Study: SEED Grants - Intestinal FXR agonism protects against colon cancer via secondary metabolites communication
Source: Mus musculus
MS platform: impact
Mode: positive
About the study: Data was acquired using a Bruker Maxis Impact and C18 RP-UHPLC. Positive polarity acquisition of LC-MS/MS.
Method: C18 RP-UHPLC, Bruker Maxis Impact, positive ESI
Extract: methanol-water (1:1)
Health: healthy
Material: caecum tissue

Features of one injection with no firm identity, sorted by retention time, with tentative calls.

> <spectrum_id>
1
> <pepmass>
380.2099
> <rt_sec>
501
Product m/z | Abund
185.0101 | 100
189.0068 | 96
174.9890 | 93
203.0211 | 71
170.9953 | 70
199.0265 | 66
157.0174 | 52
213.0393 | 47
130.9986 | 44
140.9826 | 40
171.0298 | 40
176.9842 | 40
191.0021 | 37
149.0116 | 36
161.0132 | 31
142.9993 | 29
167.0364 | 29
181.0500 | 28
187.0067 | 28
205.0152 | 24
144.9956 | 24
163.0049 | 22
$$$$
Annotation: Reads as metal adduct ion. Confidence 0.60.

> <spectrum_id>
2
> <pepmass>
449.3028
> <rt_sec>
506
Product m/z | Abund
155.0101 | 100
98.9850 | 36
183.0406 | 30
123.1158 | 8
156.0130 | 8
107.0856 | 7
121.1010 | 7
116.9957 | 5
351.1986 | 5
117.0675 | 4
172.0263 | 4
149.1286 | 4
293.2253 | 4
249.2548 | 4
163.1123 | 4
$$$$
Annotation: By mass alone: 121.1010 C9H13+, 107.0856 C8H11+.

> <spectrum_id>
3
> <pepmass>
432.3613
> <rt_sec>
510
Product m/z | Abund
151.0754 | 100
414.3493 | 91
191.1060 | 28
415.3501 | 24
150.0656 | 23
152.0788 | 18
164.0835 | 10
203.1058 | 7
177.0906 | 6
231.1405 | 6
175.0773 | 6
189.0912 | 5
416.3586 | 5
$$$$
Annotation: Mass differences fit H2O to 414.3493. By mass alone: 151.0754 C9H11O2+.

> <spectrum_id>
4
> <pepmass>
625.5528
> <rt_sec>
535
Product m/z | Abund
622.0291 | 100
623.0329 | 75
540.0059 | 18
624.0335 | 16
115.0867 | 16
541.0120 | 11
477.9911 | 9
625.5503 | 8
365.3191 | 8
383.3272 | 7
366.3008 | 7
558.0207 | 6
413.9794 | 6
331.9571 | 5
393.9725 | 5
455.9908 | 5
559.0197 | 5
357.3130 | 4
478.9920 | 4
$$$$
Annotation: The ion is C37H73N2O5+. Much of the strong signal is not assigned to this ion.

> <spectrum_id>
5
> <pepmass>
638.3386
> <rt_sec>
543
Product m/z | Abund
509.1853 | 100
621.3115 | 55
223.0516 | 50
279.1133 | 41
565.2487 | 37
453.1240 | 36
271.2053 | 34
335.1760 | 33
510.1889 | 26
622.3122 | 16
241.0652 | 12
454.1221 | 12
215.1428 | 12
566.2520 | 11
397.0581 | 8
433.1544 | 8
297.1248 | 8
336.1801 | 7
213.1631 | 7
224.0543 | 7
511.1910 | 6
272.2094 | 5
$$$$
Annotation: Tentatively CC(C)(C)c1ccc(OP2OCC3(CO2)COP(=O)(Oc2ccc(C(C)(C)C)cc2C(C)(C)C)OC3)c(C(C)(C)C)c1 (C33H50O7P2, [M+NH4]+). Confidence 0.53.
Fragment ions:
  213.1631 = C16H21+
  215.1428 = C15H19O+
  223.0516 = C11H12O3P+
  271.2053 = C19H27O+
  279.1133 = C15H20O3P+
  297.1248 = C15H22O4P+
  335.1760 = C19H28O3P+
  397.0581 = C17H19O7P2+
  433.1544 = C19H31O7P2+
  509.1853 = C25H35O7P2+ (loss of C8H19N)
Candidates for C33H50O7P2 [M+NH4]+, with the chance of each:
  CC(C)(C)c1ccc(OP2OCC3(CO2)COP(=O)(Oc2ccc(C(C)(C)C)cc2C(C)(C)C)OC3)c(C(C)(C)C)c1, p=0.53
  other, p=0.47

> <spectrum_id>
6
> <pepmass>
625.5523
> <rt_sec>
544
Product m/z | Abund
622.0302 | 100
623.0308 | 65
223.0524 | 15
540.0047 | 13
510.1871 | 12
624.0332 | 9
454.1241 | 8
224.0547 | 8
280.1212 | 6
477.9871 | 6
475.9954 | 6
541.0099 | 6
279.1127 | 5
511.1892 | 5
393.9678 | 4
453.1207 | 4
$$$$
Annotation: Tentative composition C37H73N2O5+. This scan alone may not settle the call. Much of the strong signal is not assigned to this ion.

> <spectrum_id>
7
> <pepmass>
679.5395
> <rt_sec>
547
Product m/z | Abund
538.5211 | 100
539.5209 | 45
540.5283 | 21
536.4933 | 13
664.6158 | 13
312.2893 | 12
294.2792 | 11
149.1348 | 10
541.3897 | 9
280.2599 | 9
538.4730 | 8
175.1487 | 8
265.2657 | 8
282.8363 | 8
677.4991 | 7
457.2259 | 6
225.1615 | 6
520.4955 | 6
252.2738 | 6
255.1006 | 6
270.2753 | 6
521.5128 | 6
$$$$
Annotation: A weak lead: PE-Cer 34:0;O3, C36H75N2O7P, [M+H]+. This scan alone may not settle the call. Confidence 0.58.
Fragment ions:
  225.1615 = C10H26O3P+
  294.2792 = C19H36NO+
  312.2893 = C19H38NO2+

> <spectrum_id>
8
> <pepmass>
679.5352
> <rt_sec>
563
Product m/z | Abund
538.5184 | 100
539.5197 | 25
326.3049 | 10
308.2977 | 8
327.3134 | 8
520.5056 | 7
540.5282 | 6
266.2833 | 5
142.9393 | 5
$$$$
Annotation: A weak lead: PE-Cer 34:0;O3, C36H75N2O7P, [M+H]+. Confidence 0.60.
Fragment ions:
  266.2833 = C18H36N+
  326.3049 = C20H40NO2+
  520.5056 = C34H66NO2+ (loss of C2H10NO5P)
  538.5184 = C34H68NO3+ (loss of C2H8NO4P)

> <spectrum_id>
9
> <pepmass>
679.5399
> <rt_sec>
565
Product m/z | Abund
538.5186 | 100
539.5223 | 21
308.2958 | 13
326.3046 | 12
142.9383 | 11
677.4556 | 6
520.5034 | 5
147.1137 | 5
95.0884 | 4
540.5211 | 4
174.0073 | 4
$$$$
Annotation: A weak lead: PE-Cer 34:0;O3, C36H75N2O7P, [M+H]+. This scan alone may not settle the call. Confidence 0.58.
Fragment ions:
  326.3046 = C20H40NO2+
  538.5186 = C34H68NO3+ (loss of C2H8NO4P)

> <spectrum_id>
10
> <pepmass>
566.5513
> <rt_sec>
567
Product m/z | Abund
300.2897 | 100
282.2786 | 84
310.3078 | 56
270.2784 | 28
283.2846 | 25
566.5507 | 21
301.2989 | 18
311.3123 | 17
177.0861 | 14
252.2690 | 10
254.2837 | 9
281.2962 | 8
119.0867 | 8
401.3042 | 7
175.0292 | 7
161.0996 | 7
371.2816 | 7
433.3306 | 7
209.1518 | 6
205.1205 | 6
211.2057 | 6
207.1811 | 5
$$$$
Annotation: Tentative composition C36H72NO3+. This scan alone may not settle the call. Confidence 0.89.
Fragment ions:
  211.2057 = C14H27O+
  254.2837 = C17H36N+
  270.2784 = C17H36NO+
  282.2786 = C18H36NO+
  300.2897 = C18H38NO2+
  566.5507 = precursor

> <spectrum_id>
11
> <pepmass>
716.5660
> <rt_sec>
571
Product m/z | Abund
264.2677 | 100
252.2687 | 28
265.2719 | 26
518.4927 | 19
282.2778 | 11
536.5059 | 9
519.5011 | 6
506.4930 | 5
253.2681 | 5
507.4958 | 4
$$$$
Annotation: Likely the lipid HexCer 34:1;O3 (C40H77NO9, [M+H]+). Confidence 0.70.
Fragment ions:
  252.2687 = C17H34N+
  264.2677 = C18H34N+
  282.2778 = C18H36NO+
  506.4930 = C33H64NO2+
  518.4927 = C34H64NO2+ (loss of C6H14O7)

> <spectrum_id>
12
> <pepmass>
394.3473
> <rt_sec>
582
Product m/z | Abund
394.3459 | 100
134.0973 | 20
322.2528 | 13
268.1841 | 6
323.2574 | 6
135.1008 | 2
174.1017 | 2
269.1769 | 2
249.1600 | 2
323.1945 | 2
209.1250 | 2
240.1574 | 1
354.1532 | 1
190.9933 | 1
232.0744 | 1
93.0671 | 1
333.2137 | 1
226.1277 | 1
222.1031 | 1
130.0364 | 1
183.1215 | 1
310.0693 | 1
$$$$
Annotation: Tentative composition C28H44N+.

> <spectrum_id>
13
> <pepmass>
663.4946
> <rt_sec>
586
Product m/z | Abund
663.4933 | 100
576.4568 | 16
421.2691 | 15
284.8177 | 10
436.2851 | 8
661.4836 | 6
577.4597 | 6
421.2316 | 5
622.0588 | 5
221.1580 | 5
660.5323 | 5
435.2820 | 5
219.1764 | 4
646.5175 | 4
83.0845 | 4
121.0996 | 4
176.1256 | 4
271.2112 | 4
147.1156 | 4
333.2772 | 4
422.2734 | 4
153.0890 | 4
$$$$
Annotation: Tentative composition C36H72O8P+.

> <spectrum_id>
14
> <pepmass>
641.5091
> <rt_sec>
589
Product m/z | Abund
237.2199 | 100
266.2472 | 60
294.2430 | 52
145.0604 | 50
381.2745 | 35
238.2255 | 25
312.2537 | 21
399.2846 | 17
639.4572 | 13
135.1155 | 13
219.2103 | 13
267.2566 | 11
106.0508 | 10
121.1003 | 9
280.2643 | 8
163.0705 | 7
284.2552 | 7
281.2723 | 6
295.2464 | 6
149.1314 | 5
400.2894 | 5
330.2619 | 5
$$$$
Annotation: Ion C36H69N2O7+, likely [M+H]+ of C36H68N2O7; structure open. Likely class: Carboxylic acids and derivatives. Confidence 0.98.
Fragment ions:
  121.1003 = C9H13+
  135.1155 = C10H15+
  145.0604 = C5H9N2O3+
  149.1314 = C11H17+
  163.0705 = C5H11N2O4+
  219.2103 = C16H27+
  237.2199 = C16H29O+
  266.2472 = C17H32NO+
  294.2430 = C18H32NO2+
  312.2537 = C18H34NO3+
  330.2619 = C18H36NO4+
  381.2745 = C21H37N2O4+
  399.2846 = C21H39N2O5+
Candidates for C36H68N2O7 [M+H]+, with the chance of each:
  Topostin D (D640), CCCCCCCCCCCCCC(CC(=O)NCC(=O)NC(CO)C(=O)O)OC(=O)CCCCCCCCCCCC(C)C, p=0.21
  CC(C)CCCCCCCCCCCC(=O)OC(CCCCCCCCCCC(C)C)CC(=O)NCC(=O)NC(CO)C(=O)O, p=0.20
  NAGlySer 15:0/16:0, CCCCCCCCCCCCCCC(=O)OC(CCCCCCCC)CCCCCCC(=O)NCC(=O)NC(CO)C(=O)O, p=0.13
  other, p=0.46

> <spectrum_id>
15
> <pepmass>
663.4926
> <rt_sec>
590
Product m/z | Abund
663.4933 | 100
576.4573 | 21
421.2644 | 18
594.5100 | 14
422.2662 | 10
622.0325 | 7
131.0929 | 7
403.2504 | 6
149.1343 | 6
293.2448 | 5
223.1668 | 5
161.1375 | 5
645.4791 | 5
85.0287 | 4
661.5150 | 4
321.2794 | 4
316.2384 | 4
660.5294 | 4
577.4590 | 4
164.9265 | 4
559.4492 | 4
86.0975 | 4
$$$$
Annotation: The ion is C36H68N2NaO7+. This scan alone may not settle the call.

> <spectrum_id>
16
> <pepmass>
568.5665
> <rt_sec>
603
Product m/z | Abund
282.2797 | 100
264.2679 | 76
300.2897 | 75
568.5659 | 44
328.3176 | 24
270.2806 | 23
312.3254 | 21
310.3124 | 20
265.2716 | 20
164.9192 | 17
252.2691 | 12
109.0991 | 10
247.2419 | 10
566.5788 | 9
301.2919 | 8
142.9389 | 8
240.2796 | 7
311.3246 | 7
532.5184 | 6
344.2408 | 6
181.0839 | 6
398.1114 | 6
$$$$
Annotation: Tentative composition C36H74NO3+.

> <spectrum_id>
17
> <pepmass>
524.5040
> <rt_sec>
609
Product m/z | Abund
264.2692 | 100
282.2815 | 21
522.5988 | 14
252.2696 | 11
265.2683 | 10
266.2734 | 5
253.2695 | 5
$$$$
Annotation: The ion is C33H66NO3+. This scan alone may not settle the call.

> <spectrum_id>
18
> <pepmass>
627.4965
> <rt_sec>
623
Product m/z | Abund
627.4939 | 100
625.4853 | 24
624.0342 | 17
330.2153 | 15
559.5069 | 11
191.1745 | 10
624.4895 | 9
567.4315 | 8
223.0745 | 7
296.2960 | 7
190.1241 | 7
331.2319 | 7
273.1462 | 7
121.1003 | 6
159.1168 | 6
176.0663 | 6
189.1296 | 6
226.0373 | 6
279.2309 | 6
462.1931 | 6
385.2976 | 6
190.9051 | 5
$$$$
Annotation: By mass alone: 159.1168 C12H15+, 121.1003 C9H13+.

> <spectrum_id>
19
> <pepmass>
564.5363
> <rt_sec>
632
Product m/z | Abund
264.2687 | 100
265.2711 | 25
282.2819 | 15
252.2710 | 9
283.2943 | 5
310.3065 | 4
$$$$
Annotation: A weak lead: Cer 36:2;O2, C36H69NO3, [M+H]+. This scan alone may not settle the call. Confidence 0.53.
Fragment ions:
  264.2687 = C18H34N+

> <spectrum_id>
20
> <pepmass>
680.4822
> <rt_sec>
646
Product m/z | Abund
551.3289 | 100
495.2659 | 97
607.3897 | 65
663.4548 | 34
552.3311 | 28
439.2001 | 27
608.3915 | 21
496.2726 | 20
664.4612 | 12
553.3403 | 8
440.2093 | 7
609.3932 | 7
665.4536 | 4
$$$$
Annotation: Likely Tris(2,4-di-tert-butylphenyl)phosphate, CC(C)(C)c1ccc(OP(=O)(Oc2ccc(C(C)(C)C)cc2C(C)(C)C)Oc2ccc(C(C)(C)C)cc2C(C)(C)C)c(C(C)(C)C)c1 (C42H63O4P, [M+NH4]+). Confidence 0.80.
Fragment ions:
  495.2659 = C30H40O4P+ (loss of C12H27N)
  496.2726 = C30H41O4P+•
  551.3289 = C34H48O4P+ (loss of C8H19N)
  607.3897 = C38H56O4P+ (loss of C4H11N)
  664.4612 = C42H65O4P+•
Candidates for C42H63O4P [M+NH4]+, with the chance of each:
  Tris(2,4-di-tert-butylphenyl)phosphate, CC(C)(C)c1ccc(OP(=O)(Oc2ccc(C(C)(C)C)cc2C(C)(C)C)Oc2ccc(C(C)(C)C)cc2C(C)(C)C)c(C(C)(C)C)c1, p=0.80
  other, p=0.20

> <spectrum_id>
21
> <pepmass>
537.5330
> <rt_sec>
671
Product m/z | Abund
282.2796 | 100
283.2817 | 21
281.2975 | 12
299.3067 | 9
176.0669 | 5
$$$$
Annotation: The ion is C34H69N2O2+. This scan alone may not settle the call.

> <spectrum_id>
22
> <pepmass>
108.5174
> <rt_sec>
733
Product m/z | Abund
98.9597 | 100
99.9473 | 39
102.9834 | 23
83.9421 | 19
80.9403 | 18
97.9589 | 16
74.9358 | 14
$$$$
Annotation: Reads as inorganic or metal-containing ion. Confidence 0.80.
